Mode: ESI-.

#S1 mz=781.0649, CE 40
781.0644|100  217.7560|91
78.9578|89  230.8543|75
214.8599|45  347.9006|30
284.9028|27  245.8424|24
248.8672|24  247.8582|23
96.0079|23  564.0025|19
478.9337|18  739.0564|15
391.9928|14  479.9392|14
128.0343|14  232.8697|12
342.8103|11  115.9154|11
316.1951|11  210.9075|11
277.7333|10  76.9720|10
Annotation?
No formula scored well. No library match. tR 5.4 min.

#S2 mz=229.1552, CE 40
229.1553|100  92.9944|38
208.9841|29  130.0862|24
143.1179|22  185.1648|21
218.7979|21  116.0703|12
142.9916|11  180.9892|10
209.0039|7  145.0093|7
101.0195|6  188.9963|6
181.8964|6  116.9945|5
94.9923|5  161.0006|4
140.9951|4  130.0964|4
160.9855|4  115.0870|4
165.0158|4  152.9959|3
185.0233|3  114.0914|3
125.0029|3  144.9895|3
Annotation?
Best ion formula, uncertain: C11H21N2O3-. This scan alone may not settle the call. The spectrum may be mixed. tR 5.4 min.

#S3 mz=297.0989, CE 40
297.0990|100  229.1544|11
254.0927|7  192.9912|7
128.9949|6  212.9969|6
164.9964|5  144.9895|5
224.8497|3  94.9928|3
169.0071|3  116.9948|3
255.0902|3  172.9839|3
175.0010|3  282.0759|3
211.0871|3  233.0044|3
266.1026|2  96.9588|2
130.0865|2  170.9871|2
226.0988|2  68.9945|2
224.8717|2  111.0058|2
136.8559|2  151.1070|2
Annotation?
Precursor loses HNCO to 254.0927. No formula scored well. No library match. The spectrum may be mixed. tR 5.4 min.

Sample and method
Source: Edwardsiella tarda
MS platform: Agilent 6470A
Preparation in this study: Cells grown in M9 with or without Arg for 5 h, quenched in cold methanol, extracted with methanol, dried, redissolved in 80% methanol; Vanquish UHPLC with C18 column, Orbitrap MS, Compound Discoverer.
This injection: material: Bacterial cells; treatment: control (no arginine); strain: ATCC 15947; time: 5 h; medium: M9 minimal medium
Dataset: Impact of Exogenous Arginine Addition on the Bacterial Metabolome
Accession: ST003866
